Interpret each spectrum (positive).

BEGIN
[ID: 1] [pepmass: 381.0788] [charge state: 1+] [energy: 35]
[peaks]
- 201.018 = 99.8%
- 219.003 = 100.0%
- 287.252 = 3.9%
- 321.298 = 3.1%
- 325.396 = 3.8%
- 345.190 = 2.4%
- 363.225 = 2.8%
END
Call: No confident match or formula. Retention time: 12.8 min.

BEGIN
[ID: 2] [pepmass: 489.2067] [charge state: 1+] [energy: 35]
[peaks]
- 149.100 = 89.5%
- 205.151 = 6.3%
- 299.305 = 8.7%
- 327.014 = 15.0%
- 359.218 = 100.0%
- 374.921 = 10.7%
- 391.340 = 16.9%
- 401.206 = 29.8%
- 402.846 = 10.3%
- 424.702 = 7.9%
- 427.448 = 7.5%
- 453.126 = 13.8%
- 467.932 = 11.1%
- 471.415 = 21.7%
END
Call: Formula candidates: C28H32F3O2S+ (score 0.13, explains 36%). Retention time: 21.8 min.

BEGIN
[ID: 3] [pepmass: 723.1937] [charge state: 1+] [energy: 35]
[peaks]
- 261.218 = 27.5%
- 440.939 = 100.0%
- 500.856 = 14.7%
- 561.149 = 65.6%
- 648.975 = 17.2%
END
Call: Formula candidates: C27H40NaO21+ (score 0.50, explains 75%). Retention time: 13.6 min.

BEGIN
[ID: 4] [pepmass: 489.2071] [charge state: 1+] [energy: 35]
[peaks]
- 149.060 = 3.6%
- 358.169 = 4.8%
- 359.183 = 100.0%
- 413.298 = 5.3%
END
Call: Not annotated. Retention time: 20.8 min.

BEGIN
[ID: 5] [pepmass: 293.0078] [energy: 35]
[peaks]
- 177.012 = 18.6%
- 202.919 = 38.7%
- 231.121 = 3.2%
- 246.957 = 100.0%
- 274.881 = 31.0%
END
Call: Likely inorganic or metal-containing ion. Estimated probability 0.65. Retention time: 16.3 min.

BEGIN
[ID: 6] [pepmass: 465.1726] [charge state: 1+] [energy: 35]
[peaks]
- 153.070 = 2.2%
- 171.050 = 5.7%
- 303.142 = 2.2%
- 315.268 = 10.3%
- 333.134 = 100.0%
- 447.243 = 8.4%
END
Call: Formula candidates: C21H30NaO10+ (score 0.54, explains 72%). Top candidate: [M+Na]+ of C21H30O10. Retention time: 23.5 min.

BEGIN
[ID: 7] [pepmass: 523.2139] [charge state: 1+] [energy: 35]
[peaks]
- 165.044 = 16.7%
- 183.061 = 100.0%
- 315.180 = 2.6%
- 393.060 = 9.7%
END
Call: No confident match or formula. Retention time: 17.5 min.

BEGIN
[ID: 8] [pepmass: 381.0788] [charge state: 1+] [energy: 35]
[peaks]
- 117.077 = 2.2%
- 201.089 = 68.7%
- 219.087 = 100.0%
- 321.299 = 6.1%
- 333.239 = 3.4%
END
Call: Not annotated. Retention time: 13.2 min.

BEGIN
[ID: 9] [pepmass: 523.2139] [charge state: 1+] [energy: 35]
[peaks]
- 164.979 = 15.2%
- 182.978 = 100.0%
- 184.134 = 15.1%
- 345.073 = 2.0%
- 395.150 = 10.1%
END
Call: Formula candidates: C21H35N2O13+ (score 0.60, explains 91%). Top candidate: [M+H]+ of C21H34N2O13. Retention time: 18.0 min.

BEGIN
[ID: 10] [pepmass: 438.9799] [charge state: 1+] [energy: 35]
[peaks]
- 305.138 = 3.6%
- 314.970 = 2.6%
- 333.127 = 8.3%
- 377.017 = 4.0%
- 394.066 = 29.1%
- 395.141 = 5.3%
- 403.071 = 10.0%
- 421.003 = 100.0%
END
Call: Likely inorganic or metal-containing ion. This scan alone may not settle the call. Estimated probability 0.78. Retention time: 14.7 min.

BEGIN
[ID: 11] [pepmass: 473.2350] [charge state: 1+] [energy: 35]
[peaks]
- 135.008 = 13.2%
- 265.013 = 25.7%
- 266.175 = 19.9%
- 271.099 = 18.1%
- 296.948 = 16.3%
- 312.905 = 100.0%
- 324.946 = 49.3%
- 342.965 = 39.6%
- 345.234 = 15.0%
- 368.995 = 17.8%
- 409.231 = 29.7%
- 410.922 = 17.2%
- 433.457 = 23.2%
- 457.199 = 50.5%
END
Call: Not annotated. Retention time: 20.2 min.

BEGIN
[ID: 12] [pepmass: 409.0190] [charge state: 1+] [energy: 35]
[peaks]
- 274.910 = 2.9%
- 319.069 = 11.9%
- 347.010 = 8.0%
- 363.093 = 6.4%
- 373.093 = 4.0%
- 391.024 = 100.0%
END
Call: Likely inorganic or metal-containing ion. This scan alone may not settle the call. Estimated probability 0.78. Retention time: 15.7 min.

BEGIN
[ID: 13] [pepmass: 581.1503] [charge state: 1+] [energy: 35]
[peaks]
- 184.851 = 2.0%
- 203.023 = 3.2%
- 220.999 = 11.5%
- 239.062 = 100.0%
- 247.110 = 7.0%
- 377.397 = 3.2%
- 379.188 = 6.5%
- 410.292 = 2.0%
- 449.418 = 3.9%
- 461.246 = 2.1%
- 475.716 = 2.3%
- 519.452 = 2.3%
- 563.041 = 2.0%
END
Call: Formula candidates: C18H35N2O15P2+ (score 0.28, explains 54%). Retention time: 13.8 min.

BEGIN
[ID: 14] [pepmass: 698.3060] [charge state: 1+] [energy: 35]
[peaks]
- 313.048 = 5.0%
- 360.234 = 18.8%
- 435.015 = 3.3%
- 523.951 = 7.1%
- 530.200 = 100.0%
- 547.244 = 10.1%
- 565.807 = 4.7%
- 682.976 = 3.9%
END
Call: Unknown. Retention time: 18.8 min.

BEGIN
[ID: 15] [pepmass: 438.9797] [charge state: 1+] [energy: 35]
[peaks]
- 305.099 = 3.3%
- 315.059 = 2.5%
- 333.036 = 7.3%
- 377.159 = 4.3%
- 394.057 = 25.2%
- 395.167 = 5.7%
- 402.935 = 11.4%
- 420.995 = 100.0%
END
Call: Likely inorganic or metal-containing ion. This scan alone may not settle the call. Estimated probability 0.78. Retention time: 14.9 min.

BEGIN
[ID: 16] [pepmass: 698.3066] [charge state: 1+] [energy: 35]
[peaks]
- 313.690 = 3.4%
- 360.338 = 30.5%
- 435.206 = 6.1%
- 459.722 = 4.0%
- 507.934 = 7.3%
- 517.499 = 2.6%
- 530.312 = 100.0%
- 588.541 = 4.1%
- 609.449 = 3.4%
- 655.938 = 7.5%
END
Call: No confident match or formula. Retention time: 20.7 min.

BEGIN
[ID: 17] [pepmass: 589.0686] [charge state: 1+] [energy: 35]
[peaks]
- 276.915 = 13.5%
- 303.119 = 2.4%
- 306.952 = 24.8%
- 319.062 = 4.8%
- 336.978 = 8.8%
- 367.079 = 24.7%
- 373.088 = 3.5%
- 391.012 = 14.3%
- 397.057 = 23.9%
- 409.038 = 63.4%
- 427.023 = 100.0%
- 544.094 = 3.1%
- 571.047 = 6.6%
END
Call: No confident match or formula. Retention time: 15.5 min.

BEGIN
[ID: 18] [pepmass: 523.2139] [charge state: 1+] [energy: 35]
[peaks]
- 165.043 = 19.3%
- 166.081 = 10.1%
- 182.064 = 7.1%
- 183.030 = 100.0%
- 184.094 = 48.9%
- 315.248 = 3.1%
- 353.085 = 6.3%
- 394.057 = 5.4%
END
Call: Unassigned. Retention time: 18.2 min.

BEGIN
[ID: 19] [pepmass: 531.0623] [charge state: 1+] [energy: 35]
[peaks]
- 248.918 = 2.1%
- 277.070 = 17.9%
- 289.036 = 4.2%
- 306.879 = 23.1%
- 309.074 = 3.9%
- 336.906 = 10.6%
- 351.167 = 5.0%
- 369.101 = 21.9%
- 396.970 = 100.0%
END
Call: Likely inorganic or metal-containing ion. Estimated probability 0.80. Retention time: 16.1 min.

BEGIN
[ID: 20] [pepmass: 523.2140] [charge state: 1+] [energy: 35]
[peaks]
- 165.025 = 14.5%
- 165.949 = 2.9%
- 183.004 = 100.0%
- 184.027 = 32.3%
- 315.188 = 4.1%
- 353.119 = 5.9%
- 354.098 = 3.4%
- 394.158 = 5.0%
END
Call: Unassigned. Retention time: 18.6 min.

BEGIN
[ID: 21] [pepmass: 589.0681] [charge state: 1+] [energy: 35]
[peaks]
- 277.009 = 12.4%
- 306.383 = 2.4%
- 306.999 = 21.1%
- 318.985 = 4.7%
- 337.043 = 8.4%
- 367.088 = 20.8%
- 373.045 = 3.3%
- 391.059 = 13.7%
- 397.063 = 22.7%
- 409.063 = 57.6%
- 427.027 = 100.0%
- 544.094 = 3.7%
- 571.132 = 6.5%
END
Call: No annotation. Retention time: 16.0 min.

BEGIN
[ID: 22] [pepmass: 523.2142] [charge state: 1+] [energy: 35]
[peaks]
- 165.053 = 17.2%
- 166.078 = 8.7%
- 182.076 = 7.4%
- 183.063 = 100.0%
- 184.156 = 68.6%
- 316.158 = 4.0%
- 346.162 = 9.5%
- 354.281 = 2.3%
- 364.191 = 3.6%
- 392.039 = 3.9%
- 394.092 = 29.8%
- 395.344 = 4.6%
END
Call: Unassigned. Retention time: 17.7 min.

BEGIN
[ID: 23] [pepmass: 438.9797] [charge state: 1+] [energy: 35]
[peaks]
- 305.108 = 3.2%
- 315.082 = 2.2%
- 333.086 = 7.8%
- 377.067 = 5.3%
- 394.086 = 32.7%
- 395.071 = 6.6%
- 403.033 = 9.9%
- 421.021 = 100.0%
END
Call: Likely inorganic or metal-containing ion. This scan alone may not settle the call. Estimated probability 0.78. Retention time: 15.3 min.

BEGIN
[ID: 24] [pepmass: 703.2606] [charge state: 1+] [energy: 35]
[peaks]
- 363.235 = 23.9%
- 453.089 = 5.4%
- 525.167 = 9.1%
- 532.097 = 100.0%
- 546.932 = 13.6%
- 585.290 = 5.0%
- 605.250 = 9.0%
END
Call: Formula candidates: C43H38F3N2O2S+ (score 0.10, explains 87%). Retention time: 22.2 min.

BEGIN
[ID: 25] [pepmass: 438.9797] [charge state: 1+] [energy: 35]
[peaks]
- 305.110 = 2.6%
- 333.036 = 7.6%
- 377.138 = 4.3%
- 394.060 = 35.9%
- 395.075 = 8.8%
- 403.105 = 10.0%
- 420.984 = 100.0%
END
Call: Likely inorganic or metal-containing ion. This scan alone may not settle the call. Estimated probability 0.78. Retention time: 15.4 min.

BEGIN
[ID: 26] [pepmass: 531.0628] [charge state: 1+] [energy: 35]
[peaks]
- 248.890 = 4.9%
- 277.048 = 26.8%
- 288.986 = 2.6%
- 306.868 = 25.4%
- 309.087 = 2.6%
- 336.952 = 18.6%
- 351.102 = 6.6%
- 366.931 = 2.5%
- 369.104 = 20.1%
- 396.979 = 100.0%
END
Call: Likely inorganic or metal-containing ion. Estimated probability 0.65. Retention time: 16.6 min.

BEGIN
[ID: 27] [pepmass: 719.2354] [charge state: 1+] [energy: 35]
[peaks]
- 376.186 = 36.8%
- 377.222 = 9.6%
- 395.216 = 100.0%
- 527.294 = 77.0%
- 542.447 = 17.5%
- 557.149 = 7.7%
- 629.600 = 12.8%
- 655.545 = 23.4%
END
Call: Formula candidates: C39H40KN2O9+ (score 0.16, explains 71%). Retention time: 20.7 min.

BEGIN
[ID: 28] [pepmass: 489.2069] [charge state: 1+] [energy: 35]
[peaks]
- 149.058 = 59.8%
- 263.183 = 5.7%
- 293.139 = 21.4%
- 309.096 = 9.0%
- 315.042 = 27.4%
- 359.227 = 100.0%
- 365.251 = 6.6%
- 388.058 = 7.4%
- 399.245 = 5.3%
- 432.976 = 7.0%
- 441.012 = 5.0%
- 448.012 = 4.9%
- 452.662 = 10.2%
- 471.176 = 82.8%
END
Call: No annotation. Retention time: 22.3 min.

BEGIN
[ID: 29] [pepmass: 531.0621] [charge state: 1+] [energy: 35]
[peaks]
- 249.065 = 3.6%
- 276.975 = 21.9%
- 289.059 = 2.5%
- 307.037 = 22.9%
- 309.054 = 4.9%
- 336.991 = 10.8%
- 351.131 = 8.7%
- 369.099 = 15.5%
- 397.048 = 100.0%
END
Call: Likely inorganic or metal-containing ion. This scan alone may not settle the call. Estimated probability 0.78. Retention time: 16.0 min.

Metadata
Listed for the study as a whole: Petroselinum crispum, blank sample
Instrument: LTQ-FT (Thermo Fisher Scientific)
This injection: organism: Petroselinum crispum; tissue: root; cultivar: Paramount; treatment: cultivation shelf grown, 15N labeled
Title: LC-MS analysis of parsley
Repository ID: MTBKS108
